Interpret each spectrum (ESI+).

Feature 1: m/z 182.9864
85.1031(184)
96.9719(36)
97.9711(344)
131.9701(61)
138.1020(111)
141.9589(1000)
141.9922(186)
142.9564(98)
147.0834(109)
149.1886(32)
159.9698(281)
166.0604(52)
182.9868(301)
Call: Reads as iron adduct ion (FeC5H7N2O2+). Eluted at 171 s.

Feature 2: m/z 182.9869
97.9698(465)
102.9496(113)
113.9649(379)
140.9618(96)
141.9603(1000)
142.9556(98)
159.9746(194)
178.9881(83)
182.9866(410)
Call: Likely inorganic or metal-containing ion. Eluted at 180 s.

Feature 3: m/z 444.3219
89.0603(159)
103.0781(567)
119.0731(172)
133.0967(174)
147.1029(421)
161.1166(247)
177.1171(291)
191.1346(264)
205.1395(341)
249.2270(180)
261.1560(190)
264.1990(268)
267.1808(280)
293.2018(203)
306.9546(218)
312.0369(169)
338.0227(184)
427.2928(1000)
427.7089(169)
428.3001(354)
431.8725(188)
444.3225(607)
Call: Mass differences fit NH3 to 427.2928. By mass alone: 89.0603 C4H9O2+. Possible markers: 89.0603 (polyethylene glycol unit). Eluted at 202 s.

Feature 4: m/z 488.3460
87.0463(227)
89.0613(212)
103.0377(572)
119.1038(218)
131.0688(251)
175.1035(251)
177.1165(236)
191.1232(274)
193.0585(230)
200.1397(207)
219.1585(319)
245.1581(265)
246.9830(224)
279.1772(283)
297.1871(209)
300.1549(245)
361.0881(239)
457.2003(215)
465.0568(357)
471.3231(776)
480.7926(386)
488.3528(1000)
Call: Mass differences fit NH3 to 471.3231. By mass alone: 103.0377 C4H7O3+, 89.0613 C4H9O2+. Possible markers: 89.0613 (polyethylene glycol unit). Eluted at 207 s.

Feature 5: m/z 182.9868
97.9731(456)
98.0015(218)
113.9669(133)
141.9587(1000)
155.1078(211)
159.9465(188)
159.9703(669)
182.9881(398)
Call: Reads as iron adduct ion (FeC5H7N2O2+). Eluted at 214 s.

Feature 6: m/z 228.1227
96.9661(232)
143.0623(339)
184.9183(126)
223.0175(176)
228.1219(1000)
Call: The ion is C9H19NNaO4+. Another ion of the same compound would help confirm this. Eluted at 215 s.

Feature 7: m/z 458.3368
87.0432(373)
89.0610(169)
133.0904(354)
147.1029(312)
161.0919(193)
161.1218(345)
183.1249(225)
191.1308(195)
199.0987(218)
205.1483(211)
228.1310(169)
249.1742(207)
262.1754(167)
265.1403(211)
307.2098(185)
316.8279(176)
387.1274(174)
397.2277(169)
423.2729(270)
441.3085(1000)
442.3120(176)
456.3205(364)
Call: Mass differences fit NH3 to 441.3085. By mass alone: 89.0610 C4H9O2+, 87.0432 C4H7O2+. Possible markers: 89.0610 (polyethylene glycol unit). Eluted at 217 s.

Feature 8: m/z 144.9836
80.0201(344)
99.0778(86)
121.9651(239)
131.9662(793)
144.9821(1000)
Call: Best ion formula, uncertain: C5H2N2NaS+. Much of the strong signal is not assigned to this ion. Eluted at 228 s.

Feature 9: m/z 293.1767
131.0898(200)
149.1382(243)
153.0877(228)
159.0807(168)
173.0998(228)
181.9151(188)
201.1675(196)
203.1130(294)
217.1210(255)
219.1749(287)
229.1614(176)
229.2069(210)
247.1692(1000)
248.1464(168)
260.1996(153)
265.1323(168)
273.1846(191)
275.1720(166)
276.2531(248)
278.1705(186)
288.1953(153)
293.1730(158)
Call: Best ion formula, uncertain: C17H25O4+. Much of the strong signal is not assigned to this ion. Eluted at 235 s.

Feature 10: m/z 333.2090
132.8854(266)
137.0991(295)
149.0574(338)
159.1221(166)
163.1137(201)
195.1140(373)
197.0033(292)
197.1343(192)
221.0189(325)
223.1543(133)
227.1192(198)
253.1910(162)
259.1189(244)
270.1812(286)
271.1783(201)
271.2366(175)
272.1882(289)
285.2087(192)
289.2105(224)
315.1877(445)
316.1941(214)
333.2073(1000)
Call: Best ion formula, uncertain: C20H29O4+. A better scan would help confirm this. Much of the strong signal is not assigned to this ion. Eluted at 260 s.

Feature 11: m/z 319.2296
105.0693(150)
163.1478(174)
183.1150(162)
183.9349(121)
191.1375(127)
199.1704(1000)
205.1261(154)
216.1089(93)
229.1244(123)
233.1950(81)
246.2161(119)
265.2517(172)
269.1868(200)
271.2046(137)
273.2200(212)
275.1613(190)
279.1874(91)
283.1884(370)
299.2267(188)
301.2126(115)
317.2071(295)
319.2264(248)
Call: Best ion formula, uncertain: C20H31O3+. A better scan would help confirm this. Eluted at 261 s.
Peak assignments: 105.0693: C8H9+ | 163.1478: C12H19+ | 199.1704: C12H23O2+ | 269.1868: C19H25O+ loss of CH6O2 | 271.2046: C19H27O+ loss of CH4O2 | 273.2200: C19H29O+ loss of CH2O2 | 275.1613: C17H23O3+ loss of C3H8 | 301.2126: C20H29O2+ loss of H2O | 319.2264: precursor

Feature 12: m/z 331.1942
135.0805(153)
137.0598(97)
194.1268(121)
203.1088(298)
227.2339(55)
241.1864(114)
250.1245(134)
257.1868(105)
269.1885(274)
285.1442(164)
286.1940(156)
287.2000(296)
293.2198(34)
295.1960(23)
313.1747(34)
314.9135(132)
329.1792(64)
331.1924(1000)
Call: Ion C20H27O4+, likely [M+H]+ of C20H26O4; structure open. A better scan would help confirm this. Eluted at 263 s.
Peak assignments: 135.0805: C9H11O+ | 137.0598: C8H9O2+ | 203.1088: C13H15O2+ | 257.1868: C18H25O+ loss of C2H2O3 | 269.1885: C19H25O+ loss of CH2O3 | 287.2000: C19H27O2+ loss of CO2 | 331.1924: precursor

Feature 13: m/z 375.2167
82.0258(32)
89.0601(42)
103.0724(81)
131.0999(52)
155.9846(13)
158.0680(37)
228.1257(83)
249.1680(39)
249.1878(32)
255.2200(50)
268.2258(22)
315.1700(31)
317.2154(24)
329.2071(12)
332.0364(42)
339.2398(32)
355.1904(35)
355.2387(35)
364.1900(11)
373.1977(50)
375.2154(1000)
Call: The ion is C20H32NaO5+. Another ion of the same compound would help confirm this. Eluted at 271 s.

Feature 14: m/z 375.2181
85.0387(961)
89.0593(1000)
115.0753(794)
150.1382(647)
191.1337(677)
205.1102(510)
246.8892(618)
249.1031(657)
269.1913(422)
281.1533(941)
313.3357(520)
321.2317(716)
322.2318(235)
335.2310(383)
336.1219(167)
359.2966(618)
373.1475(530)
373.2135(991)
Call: The ion is C20H32NaO5+. Another ion of the same compound would help confirm this. Eluted at 272 s.

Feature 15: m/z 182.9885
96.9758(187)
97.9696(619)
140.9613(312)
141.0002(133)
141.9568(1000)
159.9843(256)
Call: Likely inorganic or metal-containing ion. A better scan would help confirm this. Eluted at 273 s.

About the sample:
Organism: Homo sapiens
Instrument: maXis
Preparation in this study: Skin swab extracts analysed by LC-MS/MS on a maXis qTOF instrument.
Material: skin swab extract
Title: skin swabs
Repository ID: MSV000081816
